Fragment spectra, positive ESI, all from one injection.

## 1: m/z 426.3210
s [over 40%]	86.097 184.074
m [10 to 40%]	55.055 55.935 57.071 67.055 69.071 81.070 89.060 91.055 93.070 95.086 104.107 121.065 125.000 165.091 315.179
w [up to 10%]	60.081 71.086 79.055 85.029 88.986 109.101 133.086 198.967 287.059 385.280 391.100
Low-mass fragments fit 109.101 C8H13+, 104.107 C5H14NO+, 95.086 C7H11+, 93.070 C7H9+, 91.055 C7H7+, 89.060 C4H9O2+, 86.097 C5H12N+, 85.029 C4H5O2+, 81.070 C6H9+, 79.055 C6H7+, 71.086 C5H11+, 69.071 C5H9+, 67.055 C5H7+, 60.081 C3H10N+, 57.071 C4H9+, 55.055 C4H7+. Possible markers: 104.107 (choline). RT = 6.9 min

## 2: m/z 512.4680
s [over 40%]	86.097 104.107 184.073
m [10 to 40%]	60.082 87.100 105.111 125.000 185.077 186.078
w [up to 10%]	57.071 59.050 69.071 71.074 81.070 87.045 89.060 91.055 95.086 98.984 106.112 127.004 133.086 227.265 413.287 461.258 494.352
Low-mass fragments fit 104.107 C5H14NO+, 95.086 C7H11+, 89.060 C4H9O2+, 86.097 C5H12N+, 60.082 C3H10N+, 59.050 C3H7O+, 57.071 C4H9+. Possible markers: 104.107 (choline). RT = 6.9 min

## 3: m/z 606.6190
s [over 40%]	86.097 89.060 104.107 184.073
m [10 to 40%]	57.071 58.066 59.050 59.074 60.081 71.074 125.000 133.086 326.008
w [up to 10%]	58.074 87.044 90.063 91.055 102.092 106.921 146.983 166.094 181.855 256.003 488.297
Low-mass fragments fit 104.107 C5H14NO+, 91.055 C7H7+, 89.060 C4H9O2+, 87.044 C4H7O2+, 86.097 C5H12N+, 60.081 C3H10N+, 59.050 C3H7O+, 58.066 C3H8N+, 57.071 C4H9+. Possible markers: 104.107 (choline), 89.060 (polyethylene glycol unit). RT = 6.9 min

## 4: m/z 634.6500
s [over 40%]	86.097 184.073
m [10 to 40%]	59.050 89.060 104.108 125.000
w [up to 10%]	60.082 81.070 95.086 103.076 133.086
Low-mass fragments fit 104.108 C5H14NO+, 89.060 C4H9O2+, 86.097 C5H12N+, 81.070 C6H9+, 60.082 C3H10N+, 59.050 C3H7O+. Possible markers: 104.108 (choline), 89.060 (polyethylene glycol unit). RT = 6.9 min

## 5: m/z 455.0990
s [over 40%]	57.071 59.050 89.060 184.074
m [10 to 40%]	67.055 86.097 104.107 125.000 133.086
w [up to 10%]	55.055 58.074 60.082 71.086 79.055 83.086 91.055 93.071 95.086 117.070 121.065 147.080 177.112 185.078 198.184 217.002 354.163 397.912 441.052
Low-mass fragments fit 104.107 C5H14NO+, 95.086 C7H11+, 93.071 C7H9+, 91.055 C7H7+, 89.060 C4H9O2+, 86.097 C5H12N+, 83.086 C6H11+, 79.055 C6H7+, 71.086 C5H11+, 67.055 C5H7+, 60.082 C3H10N+, 59.050 C3H7O+, 57.071 C4H9+, 55.055 C4H7+. Possible markers: 104.107 (choline), 89.060 (polyethylene glycol unit). RT = 6.9 min

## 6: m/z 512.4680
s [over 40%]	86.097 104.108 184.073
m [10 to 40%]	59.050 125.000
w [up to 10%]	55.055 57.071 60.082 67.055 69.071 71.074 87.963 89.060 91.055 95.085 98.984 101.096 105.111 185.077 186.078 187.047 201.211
Low-mass fragments fit 104.108 C5H14NO+, 91.055 C7H7+, 89.060 C4H9O2+, 86.097 C5H12N+, 60.082 C3H10N+, 59.050 C3H7O+. Possible markers: 104.108 (choline). RT = 6.9 min

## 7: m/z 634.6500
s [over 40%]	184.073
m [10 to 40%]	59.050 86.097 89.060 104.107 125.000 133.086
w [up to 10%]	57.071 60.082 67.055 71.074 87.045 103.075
Low-mass fragments fit 104.107 C5H14NO+, 89.060 C4H9O2+, 87.045 C4H7O2+, 86.097 C5H12N+, 67.055 C5H7+, 60.082 C3H10N+, 59.050 C3H7O+, 57.071 C4H9+. Possible markers: 89.060 (polyethylene glycol unit). RT = 6.9 min

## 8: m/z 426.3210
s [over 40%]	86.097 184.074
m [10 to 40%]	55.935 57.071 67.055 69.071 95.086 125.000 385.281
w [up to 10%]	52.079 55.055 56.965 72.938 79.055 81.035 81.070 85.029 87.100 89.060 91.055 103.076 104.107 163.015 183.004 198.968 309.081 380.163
Low-mass fragments fit 104.107 C5H14NO+, 95.086 C7H11+, 91.055 C7H7+, 89.060 C4H9O2+, 86.097 C5H12N+, 85.029 C4H5O2+, 81.070 C6H9+, 81.035 C5H5O+, 79.055 C6H7+, 69.071 C5H9+, 67.055 C5H7+, 57.071 C4H9+, 55.055 C4H7+. RT = 6.9 min

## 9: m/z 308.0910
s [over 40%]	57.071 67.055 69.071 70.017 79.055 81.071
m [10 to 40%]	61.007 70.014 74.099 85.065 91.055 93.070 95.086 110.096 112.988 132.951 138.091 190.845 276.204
Candidate ion formulas, none certain: C10H18N3O6S+, score 0.16. Low-mass fragments fit 95.086 C7H11+, 93.070 C7H9+, 91.055 C7H7+, 81.071 C6H9+, 79.055 C6H7+, 69.071 C5H9+, 67.055 C5H7+, 57.071 C4H9+. Possible markers: 91.055 (benzyl or tropylium). RT = 6.9 min

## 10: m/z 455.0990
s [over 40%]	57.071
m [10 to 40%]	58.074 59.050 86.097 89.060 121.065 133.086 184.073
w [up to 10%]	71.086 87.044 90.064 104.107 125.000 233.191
Low-mass fragments fit 104.107 C5H14NO+, 89.060 C4H9O2+, 86.097 C5H12N+, 59.050 C3H7O+, 57.071 C4H9+. Possible markers: 89.060 (polyethylene glycol unit). RT = 6.9 min

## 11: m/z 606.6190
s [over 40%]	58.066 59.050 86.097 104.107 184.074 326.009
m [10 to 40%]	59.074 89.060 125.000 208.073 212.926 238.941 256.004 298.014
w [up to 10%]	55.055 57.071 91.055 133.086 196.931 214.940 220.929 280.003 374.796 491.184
Low-mass fragments fit 104.107 C5H14NO+, 91.055 C7H7+, 89.060 C4H9O2+, 86.097 C5H12N+, 59.050 C3H7O+, 58.066 C3H8N+, 57.071 C4H9+, 55.055 C4H7+. Possible markers: 104.107 (choline), 89.060 (polyethylene glycol unit). RT = 6.9 min

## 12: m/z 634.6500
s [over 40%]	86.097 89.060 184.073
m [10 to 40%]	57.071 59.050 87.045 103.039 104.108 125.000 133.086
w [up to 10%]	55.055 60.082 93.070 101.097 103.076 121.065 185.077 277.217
Low-mass fragments fit 104.108 C5H14NO+, 103.039 C4H7O3+, 89.060 C4H9O2+, 87.045 C4H7O2+, 86.097 C5H12N+, 60.082 C3H10N+, 59.050 C3H7O+, 57.071 C4H9+, 55.055 C4H7+. Possible markers: 89.060 (polyethylene glycol unit). RT = 6.9 min

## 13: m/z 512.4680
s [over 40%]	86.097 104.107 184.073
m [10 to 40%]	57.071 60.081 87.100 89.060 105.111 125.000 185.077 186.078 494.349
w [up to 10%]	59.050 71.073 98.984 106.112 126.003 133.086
Low-mass fragments fit 104.107 C5H14NO+, 89.060 C4H9O2+, 86.097 C5H12N+, 60.081 C3H10N+, 59.050 C3H7O+, 57.071 C4H9+. Possible markers: 104.107 (choline). RT = 6.9 min

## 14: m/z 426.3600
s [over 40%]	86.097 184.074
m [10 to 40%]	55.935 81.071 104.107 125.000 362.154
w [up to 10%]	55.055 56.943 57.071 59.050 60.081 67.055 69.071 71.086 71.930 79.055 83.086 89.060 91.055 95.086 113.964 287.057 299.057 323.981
Low-mass fragments fit 104.107 C5H14NO+, 95.086 C7H11+, 89.060 C4H9O2+, 86.097 C5H12N+, 83.086 C6H11+, 81.071 C6H9+, 71.086 C5H11+, 69.071 C5H9+, 67.055 C5H7+, 60.081 C3H10N+, 59.050 C3H7O+, 57.071 C4H9+, 55.055 C4H7+. RT = 6.9 min

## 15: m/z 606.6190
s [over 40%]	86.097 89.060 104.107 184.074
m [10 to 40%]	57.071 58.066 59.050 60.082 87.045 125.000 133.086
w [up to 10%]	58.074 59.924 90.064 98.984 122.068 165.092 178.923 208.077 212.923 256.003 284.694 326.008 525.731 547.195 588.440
Low-mass fragments fit 104.107 C5H14NO+, 89.060 C4H9O2+, 87.045 C4H7O2+, 86.097 C5H12N+, 60.082 C3H10N+, 59.050 C3H7O+, 58.066 C3H8N+, 57.071 C4H9+. Possible markers: 104.107 (choline), 89.060 (polyethylene glycol unit). RT = 6.9 min

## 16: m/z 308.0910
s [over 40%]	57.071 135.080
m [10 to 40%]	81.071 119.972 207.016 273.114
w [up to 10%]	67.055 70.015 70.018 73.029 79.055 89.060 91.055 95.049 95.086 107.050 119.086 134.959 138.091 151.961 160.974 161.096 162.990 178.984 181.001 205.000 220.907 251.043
Low-mass fragments fit 119.086 C9H11+, 95.086 C7H11+, 91.055 C7H7+, 89.060 C4H9O2+, 81.071 C6H9+, 79.055 C6H7+, 73.029 C3H5O2+, 67.055 C5H7+, 57.071 C4H9+. RT = 6.9 min

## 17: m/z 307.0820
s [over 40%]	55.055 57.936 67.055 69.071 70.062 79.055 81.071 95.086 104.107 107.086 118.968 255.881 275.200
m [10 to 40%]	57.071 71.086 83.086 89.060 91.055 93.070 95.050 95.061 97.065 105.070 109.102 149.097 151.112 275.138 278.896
Low-mass fragments fit 109.102 C8H13+, 107.086 C8H11+, 105.070 C8H9+, 104.107 C5H14NO+, 95.086 C7H11+, 95.061 C5H7N2+, 93.070 C7H9+, 91.055 C7H7+, 89.060 C4H9O2+, 83.086 C6H11+, 81.071 C6H9+, 79.055 C6H7+, 71.086 C5H11+, 69.071 C5H9+, 67.055 C5H7+, 57.071 C4H9+, 55.055 C4H7+. Possible markers: 104.107 (choline), 91.055 (benzyl or tropylium), 89.060 (polyethylene glycol unit). RT = 6.9 min

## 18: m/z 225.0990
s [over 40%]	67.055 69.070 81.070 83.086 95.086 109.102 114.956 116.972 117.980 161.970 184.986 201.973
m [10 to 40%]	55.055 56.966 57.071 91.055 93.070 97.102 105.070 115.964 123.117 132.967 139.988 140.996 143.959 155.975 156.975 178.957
Likely inorganic or metal-containing ion. A better scan would help confirm this. Estimated probability 0.78. RT = 6.9 min

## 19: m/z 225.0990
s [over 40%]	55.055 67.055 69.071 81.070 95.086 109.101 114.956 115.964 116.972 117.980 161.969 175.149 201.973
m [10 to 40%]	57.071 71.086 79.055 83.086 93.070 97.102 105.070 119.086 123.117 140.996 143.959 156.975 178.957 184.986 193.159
Likely inorganic or metal-containing ion. A better scan would help confirm this. Estimated probability 0.78. RT = 6.9 min

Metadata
Organism or sample type: Papio
Acquired on: Q Exactive
Preparation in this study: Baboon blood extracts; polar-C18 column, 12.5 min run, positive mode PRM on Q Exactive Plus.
Material: blood
Method: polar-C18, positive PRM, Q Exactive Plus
Data set: Massive UTEP BB Pos PRM 04192019
Repository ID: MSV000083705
